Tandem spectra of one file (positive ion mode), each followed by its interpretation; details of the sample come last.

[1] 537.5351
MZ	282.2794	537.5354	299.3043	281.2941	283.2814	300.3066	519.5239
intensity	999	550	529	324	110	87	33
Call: [M+H]+ of C34H68N2O2; a weak lead is N-[2-(hexadecanoylamino)ethyl]hexadecanamide, CCCCCCCCCCCCCCCC(=O)NCCNC(=O)CCCCCCCCCCCCCCC or something close to it. Confidence 0.68. RT 9.2 min.
Peak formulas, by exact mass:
  m/z 537.5354 C34H69N2O2+ (precursor)
  m/z 299.3043 C18H39N2O+
  m/z 282.2794 C18H36NO+
  m/z 281.2941 C18H37N2+
Ranked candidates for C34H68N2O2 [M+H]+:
  N-[2-(hexadecanoylamino)ethyl]hexadecanamide, CCCCCCCCCCCCCCCC(=O)NCCNC(=O)CCCCCCCCCCCCCCC, p=0.68
  not listed, p=0.32

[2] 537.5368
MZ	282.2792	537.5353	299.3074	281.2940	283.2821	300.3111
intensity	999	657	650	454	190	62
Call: [M+H]+ of C34H68N2O2; a weak lead is N-[2-(hexadecanoylamino)ethyl]hexadecanamide, CCCCCCCCCCCCCCCC(=O)NCCNC(=O)CCCCCCCCCCCCCCC or something close to it. Class: Fatty Acyls. Confidence 0.66. RT 9.3 min.
Peak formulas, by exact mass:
  m/z 537.5353 C34H69N2O2+ (precursor)
  m/z 282.2792 C18H36NO+
  m/z 281.2940 C18H37N2+
Ranked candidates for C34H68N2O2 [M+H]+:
  N-[2-(hexadecanoylamino)ethyl]hexadecanamide, CCCCCCCCCCCCCCCC(=O)NCCNC(=O)CCCCCCCCCCCCCCC, p=0.66
  not listed, p=0.34

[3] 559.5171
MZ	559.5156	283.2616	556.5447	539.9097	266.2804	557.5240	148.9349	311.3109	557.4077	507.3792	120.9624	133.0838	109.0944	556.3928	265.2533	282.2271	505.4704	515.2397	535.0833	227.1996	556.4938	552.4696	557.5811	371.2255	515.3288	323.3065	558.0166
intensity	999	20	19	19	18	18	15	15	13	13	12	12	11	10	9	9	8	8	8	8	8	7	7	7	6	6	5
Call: The ion is C34H68N2NaO2+. This ion alone may not settle the call. RT 9.4 min.

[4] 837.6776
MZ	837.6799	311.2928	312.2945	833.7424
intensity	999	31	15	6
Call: Best ion formula, uncertain: C48H94NaO9+. Confidence 0.62. RT 9.7 min.
Peak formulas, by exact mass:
  m/z 837.6799 C48H94NaO9+ (precursor)
  m/z 311.2928 C20H39O2+
Ranked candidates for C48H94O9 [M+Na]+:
  CCCCCCCCCCCCCCCCCC(=O)OCCOCCOCCOCCOCCOCCOC(=O)CCCCCCCCCCCCCCCCC, p=0.49
  not listed, p=0.51

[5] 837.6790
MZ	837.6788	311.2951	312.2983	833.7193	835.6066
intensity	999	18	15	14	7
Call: Best ion formula, uncertain: C48H94NaO9+. RT 9.7 min.

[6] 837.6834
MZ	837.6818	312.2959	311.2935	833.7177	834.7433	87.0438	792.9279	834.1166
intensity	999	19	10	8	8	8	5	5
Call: Best ion formula, uncertain: C48H94NaO9+. RT 9.7 min.

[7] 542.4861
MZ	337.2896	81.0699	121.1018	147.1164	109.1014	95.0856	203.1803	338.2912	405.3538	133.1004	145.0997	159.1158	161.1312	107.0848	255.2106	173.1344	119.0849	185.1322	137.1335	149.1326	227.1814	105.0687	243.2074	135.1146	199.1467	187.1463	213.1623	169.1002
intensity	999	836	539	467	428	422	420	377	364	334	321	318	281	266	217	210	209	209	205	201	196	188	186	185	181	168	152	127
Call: No formula scored well. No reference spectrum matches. RT 10.0 min.

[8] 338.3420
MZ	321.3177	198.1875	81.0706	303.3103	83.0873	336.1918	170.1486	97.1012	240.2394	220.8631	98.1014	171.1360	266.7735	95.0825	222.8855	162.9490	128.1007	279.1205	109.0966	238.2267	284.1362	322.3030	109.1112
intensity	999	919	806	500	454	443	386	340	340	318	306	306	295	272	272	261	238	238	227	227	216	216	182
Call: No formula scored well. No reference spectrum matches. RT 10.0 min.

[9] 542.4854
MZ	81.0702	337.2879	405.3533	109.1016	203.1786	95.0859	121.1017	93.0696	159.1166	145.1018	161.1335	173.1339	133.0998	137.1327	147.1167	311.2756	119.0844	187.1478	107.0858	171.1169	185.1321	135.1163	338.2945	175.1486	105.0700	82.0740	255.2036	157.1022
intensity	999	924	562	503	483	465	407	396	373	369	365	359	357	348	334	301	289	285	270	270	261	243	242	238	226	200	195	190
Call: No formula scored well. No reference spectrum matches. RT 10.0 min.

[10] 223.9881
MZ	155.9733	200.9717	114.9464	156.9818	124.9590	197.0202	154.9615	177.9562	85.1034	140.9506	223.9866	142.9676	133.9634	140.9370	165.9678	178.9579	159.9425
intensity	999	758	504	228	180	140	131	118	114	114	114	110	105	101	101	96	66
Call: Likely inorganic or metal-containing ion. A better scan would help confirm this. Confidence 0.76. RT 10.0 min.

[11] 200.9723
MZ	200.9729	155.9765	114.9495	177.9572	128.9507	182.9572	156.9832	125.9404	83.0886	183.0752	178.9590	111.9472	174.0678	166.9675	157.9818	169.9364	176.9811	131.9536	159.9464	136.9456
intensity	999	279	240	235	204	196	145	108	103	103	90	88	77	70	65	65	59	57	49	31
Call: Neutral losses: CO2 to 156.9832, C2H5NO2 to 125.9404. No formula scored well. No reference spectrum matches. RT 10.1 min.

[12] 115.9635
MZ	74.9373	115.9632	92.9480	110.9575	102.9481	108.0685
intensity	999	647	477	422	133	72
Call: Likely inorganic or metal-containing ion. Confidence 0.80. RT 10.2 min.

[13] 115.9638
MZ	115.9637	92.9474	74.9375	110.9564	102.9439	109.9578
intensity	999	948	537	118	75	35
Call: Likely inorganic or metal-containing ion. Confidence 0.80. RT 10.2 min.

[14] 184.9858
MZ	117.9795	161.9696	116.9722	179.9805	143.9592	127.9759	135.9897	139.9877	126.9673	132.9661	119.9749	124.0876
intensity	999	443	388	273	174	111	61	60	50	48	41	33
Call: Likely inorganic or metal-containing ion. Confidence 0.80. RT 10.2 min.

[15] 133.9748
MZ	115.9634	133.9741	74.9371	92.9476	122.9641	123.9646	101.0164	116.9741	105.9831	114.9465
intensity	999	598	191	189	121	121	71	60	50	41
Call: Likely inorganic or metal-containing ion. Confidence 0.80. RT 10.2 min.

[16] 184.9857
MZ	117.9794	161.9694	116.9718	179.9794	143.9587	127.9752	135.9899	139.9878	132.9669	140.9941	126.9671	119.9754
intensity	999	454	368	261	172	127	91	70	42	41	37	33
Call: Likely inorganic or metal-containing ion. Confidence 0.80. RT 10.2 min.

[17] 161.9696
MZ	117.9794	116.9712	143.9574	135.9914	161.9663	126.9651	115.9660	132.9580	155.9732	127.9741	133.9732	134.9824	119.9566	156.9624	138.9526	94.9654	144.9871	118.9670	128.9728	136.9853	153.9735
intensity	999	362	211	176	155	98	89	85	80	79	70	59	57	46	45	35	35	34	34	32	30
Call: Likely inorganic or metal-containing ion. Confidence 0.80. RT 10.2 min.

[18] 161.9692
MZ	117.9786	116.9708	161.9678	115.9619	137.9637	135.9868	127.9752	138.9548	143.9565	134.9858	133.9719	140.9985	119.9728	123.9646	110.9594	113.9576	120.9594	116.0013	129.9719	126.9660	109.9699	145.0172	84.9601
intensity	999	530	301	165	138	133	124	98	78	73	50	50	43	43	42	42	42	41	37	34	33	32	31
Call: Likely inorganic or metal-containing ion. Confidence 0.80. RT 10.2 min.

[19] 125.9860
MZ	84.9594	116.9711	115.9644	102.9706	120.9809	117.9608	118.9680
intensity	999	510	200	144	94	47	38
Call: Likely inorganic or metal-containing ion. Confidence 0.80. RT 10.2 min.

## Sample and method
Acquired on: maXis
Run type: blank
Title: AMG 500 09202016
Accession: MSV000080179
